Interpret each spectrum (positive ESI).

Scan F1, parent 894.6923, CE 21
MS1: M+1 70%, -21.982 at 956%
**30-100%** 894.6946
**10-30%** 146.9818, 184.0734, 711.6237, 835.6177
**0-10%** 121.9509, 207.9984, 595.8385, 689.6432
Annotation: Best ion formula, uncertain: C50H98NNaO8P+. Likely class: Glycerophospholipids. This ion alone may not settle the call. Confidence 0.81. RT 573 s.
Peak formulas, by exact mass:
  146.9818: C2H5NaO4P+
  207.9984: C3H8NNaO6P+
  835.6177: C47H89NaO8P+
  894.6946: precursor

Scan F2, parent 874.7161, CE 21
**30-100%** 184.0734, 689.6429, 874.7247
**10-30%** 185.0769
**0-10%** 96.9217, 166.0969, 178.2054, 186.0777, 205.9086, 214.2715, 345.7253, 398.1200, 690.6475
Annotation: Tentatively the lipid PC 42:1 (C50H98NO8P, [M+H]+). What was isolated is the M+2 isotope of that ion. Confidence 0.56. RT 575 s.

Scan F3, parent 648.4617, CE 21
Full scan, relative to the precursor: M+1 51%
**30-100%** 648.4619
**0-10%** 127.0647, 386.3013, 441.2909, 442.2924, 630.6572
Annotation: Best ion formula, uncertain: C42H64O3P+. What was isolated is the M+1 isotope of that ion. RT 578 s.

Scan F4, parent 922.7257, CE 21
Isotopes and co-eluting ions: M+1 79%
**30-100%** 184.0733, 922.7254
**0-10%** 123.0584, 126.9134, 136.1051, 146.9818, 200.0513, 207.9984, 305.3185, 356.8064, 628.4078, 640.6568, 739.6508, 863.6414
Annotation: Likely formula C54H100NO8P ([M+H]+, ion C54H101NO8P+). Likely class: Glycerophospholipids. Confidence 0.72. RT 579 s.
Peak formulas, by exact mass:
  184.0733: C5H15NO4P+
  922.7254: precursor

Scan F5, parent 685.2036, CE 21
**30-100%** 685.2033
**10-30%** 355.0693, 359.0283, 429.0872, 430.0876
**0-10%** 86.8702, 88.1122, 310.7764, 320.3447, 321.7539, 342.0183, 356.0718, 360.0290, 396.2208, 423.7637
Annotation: Likely siloxane background ion. Confidence 0.95. The spectrum may be mixed. RT 580 s.

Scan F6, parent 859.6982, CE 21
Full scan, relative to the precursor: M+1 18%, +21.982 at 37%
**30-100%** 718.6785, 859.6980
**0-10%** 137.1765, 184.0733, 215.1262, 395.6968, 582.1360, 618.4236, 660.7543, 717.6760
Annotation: The ion is C49H97NO8P+. What was isolated is the M+1 isotope of that ion. RT 580 s.

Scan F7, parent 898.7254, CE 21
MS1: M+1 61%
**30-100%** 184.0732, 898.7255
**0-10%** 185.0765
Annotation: Likely the lipid PC 44:2 (C52H100NO8P, [M+H]+). Confidence 0.89. RT 581 s.
Peak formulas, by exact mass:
  184.0732: C5H15NO4P+
  898.7255: precursor

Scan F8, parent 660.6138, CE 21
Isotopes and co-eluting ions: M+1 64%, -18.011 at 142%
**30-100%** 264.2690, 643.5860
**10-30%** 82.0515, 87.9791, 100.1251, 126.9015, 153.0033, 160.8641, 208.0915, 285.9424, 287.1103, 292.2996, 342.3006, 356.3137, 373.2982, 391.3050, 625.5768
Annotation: Likely inorganic or metal-containing ion. A better scan would help confirm this. Confidence 0.78. RT 581 s.

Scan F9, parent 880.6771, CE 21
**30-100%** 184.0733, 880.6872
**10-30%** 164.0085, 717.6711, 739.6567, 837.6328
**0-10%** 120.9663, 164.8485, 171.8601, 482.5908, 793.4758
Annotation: Best ion formula, uncertain: C49H96NNaO8P+. Likely class: Glycerophospholipids. Confidence 0.86. The spectrum may be mixed. RT 581 s.
Peak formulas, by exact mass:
  164.0085: C2H8NNaO4P+
  717.6711: C45H90NaO4+
  739.6567: C47H88NaO4+
  837.6328: C47H91NaO8P+

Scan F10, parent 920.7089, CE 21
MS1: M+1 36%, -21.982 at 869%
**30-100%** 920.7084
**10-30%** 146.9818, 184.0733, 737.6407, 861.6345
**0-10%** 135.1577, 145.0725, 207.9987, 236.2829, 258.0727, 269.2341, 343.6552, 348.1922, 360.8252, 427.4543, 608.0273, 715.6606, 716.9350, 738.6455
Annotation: Likely the lipid PC 44:2 (C52H100NO8P, [M+Na]+). Confidence 0.74. RT 582 s.
Peak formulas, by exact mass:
  146.9818: C2H5NaO4P+
  207.9987: C3H8NNaO6P+
  715.6606: C47H87O4+
  861.6345: C49H91NaO8P+
  920.7084: precursor

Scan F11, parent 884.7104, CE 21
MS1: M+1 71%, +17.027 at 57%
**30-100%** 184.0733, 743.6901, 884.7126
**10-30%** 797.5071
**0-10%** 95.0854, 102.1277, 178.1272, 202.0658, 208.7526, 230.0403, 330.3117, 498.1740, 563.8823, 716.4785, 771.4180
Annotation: Best ion formula, uncertain: C51H99NO8P+. Likely class: Glycerophospholipids. Confidence 0.83. RT 582 s.
Peak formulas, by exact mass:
  95.0854: C7H11+
  102.1277: C6H16N+
  184.0733: C5H15NO4P+
  202.0658: C15H8N+
  743.6901: C49H91O4+
  884.7126: precursor

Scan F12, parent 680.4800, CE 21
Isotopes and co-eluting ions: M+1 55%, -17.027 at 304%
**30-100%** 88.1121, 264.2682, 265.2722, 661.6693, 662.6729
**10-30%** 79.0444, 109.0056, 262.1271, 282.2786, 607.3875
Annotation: Best ion formula, uncertain: C42H67NO4P+. A better scan would help confirm this. Some main peaks are unassigned, so the spectrum may be mixed. RT 583 s.

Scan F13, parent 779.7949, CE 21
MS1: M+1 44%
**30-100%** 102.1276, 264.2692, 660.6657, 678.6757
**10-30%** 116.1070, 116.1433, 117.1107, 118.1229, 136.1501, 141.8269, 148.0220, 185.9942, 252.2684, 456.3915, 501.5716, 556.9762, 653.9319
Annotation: Formula: undetermined. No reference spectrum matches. RT 585 s.

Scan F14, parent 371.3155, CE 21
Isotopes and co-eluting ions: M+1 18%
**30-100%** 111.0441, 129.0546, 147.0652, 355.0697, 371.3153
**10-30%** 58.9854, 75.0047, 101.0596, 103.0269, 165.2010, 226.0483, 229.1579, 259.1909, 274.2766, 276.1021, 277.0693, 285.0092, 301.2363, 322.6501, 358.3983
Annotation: Likely Di(2-ethylhexyl) adipate, CCCCC(CC)COC(=O)CCCCC(=O)OCC(CC)CCCC (C22H42O4, [M+H]+). Likely class: Fatty Acyls. A better scan would help confirm this. Confidence 0.84. RT 586 s.
Peak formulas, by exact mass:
  101.0596: C5H9O2+
  111.0441: C6H7O2+
  129.0546: C6H9O3+
  147.0652: C6H11O4+
  259.1909: C14H27O4+ (piece *OC(=O)CCCCC(=O)OCC(CC)CCCC)
  301.2363: C17H33O4+
  371.3153: precursor
Ranked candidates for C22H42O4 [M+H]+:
  Di(2-ethylhexyl) adipate, CCCCC(CC)COC(=O)CCCCC(=O)OCC(CC)CCCC: 0.84
  Dioctyl adipate, CCCCCCCCOC(=O)CCCCC(=O)OCCCCCCCC: 0.03
  something else: 0.13

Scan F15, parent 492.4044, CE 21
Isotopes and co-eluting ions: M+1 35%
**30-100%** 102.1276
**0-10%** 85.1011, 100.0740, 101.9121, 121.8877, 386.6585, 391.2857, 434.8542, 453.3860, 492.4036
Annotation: Tentatively CCCCCCNC(=O)CCC(C)C1CCC2C3C(O)CC4CC(O)CCC4(C)C3CC(O)C12C (C30H53NO4, [M+H]+). Confidence 0.51. RT 587 s.
Peak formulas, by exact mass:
  85.1011: C6H13+
  102.1276: C6H16N+
  492.4036: precursor
Ranked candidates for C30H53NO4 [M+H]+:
  CCCCCCNC(=O)CCC(C)C1CCC2C3C(O)CC4CC(O)CCC4(C)C3CC(O)C12C: 0.51
  CCCCCCNC(=O)CCC(C)C1CCC2C3C(O)C(O)C4CC(O)CCC4(C)C3CCC12C (in silico): 0.04
  something else: 0.45

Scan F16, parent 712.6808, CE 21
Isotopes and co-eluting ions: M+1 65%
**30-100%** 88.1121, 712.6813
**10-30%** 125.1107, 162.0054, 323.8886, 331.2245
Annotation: Candidate ion formulas, none certain: C44H90NO5+, score 0.25. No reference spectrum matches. RT 591 s.

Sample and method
Organism: Homo sapiens; human cytomegalovirus
Mass spectrometer: Thermo Orbitrap Exploris 240
Study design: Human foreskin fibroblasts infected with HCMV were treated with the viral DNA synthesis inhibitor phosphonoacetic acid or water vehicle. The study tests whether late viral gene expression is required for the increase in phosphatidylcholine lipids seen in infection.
Time: 72 hours post infection
Material: cultured primary fibroblast cells
Treatment: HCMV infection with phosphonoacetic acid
Method: positive mode, reversed phase C18
Dose: 100 ug/mL
Strain: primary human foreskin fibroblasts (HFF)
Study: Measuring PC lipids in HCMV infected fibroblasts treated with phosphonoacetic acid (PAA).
